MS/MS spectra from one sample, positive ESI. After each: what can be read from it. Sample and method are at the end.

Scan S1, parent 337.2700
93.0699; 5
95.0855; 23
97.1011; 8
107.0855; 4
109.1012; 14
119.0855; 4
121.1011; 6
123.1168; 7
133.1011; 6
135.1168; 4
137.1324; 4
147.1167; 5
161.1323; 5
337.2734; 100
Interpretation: Fragments with one fitting formula: 133.1011 C10H13+, 123.1168 C9H15+, 121.1011 C9H13+, 109.1012 C8H13+, 107.0855 C8H11+, 97.1011 C7H13+, 95.0855 C7H11+, 93.0699 C7H9+. Retention time: 46.0 min.

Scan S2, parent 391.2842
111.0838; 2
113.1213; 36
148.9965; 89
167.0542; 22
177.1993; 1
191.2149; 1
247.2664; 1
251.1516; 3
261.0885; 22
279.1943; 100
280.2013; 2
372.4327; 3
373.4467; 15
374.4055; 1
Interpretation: Tentative composition C24H39O4+. Some main peaks are unassigned, so the spectrum may be mixed. Retention time: 46.1 min.

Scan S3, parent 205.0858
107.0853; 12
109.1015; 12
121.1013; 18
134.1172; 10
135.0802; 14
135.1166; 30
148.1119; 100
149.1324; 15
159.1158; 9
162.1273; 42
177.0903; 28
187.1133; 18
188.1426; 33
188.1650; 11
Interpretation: Mass differences fit CO to 177.0903. Tentative composition C12H13O3+. A better scan would help confirm this. Retention time: 46.1 min.

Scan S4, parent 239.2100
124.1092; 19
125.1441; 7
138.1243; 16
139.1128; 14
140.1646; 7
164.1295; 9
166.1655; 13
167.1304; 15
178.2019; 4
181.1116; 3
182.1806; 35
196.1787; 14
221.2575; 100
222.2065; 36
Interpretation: Composition C14H27N2O+; not identified further. A better scan would help confirm this. Some main peaks are unassigned, so the spectrum may be mixed. Retention time: 46.1 min.

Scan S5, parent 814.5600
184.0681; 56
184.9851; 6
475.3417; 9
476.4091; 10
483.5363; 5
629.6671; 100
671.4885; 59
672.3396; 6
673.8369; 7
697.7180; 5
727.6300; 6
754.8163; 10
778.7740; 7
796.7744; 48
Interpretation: Tentative composition C44H81NO10P+. Retention time: 46.3 min.

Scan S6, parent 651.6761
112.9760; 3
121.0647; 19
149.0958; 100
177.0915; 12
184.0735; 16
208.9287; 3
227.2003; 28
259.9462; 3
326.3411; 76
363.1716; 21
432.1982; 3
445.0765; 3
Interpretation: Tentative composition C42H87N2O2+. Estimated probability 0.80. Retention time: 46.3 min.

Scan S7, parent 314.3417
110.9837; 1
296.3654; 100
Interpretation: Tentative composition C20H44NO+. Retention time: 46.6 min.

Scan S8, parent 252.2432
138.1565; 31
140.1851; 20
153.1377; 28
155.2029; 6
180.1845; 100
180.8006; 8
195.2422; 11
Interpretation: Composition C15H30N3+; not identified further. A better scan would help confirm this. Some main peaks are unassigned, so the spectrum may be mixed. Retention time: 46.6 min.

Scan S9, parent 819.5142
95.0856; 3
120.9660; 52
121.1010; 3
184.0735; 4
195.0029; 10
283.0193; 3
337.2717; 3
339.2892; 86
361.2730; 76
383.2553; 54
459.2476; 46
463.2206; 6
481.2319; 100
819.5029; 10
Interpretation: Fragment formulas: 339.2892 C21H39O3+, 195.0029 C3H9NaO6P+. Ion C44H77NaO10P+, likely [M+Na]+ of C44H77O10P; structure open. Estimated probability 0.73. Retention time: 46.8 min.

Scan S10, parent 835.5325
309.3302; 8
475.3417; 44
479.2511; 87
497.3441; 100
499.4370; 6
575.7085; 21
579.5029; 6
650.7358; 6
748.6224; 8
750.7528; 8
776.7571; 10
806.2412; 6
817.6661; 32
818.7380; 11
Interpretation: Tentative composition C48H76NaO10+. Retention time: 46.9 min.

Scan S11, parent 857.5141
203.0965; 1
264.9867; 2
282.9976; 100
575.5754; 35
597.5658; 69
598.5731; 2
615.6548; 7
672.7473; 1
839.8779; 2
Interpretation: Likely the lipid PI 34:2 (C43H79O13P, [M+Na]+). A better scan would help confirm this. Estimated probability 0.74. Retention time: 46.9 min.

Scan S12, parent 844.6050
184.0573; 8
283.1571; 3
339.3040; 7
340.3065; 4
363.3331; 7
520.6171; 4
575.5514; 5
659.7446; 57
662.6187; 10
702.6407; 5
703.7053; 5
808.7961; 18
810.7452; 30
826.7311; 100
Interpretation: Tentative composition C46H87NO10P+. A better scan would help confirm this. Some main peaks are unassigned, so the spectrum may be mixed. Retention time: 46.9 min.

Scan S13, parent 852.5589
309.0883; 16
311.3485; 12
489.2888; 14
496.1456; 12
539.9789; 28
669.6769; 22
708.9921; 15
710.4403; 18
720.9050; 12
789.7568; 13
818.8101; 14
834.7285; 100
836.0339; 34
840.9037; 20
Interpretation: Tentative composition C43H83NO13P+. This ion alone may not settle the call. Some main peaks are unassigned, so the spectrum may be mixed. Retention time: 47.0 min.

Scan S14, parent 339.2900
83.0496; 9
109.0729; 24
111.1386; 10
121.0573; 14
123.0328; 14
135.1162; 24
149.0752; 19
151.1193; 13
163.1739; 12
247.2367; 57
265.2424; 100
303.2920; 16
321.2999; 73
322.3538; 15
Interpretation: Composition C21H39O3+; not identified further. A better scan would help confirm this. Some main peaks are unassigned, so the spectrum may be mixed. Retention time: 47.0 min.

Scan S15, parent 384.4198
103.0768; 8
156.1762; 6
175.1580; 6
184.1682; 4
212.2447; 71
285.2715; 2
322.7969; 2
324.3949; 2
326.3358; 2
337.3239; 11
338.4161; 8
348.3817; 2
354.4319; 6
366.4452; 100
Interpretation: Tentative composition C25H54NO+. A better scan would help confirm this. Some main peaks are unassigned, so the spectrum may be mixed. Retention time: 47.1 min.

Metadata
Organism or sample type: Homo sapiens
Mass spectrometer: LTQ Orbitrap Velos
Treatment: icMERS-CoV infection
Method: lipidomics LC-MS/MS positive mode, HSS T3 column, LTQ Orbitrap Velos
Material: primary human airway epithelial cells
Time: 0 h
Study: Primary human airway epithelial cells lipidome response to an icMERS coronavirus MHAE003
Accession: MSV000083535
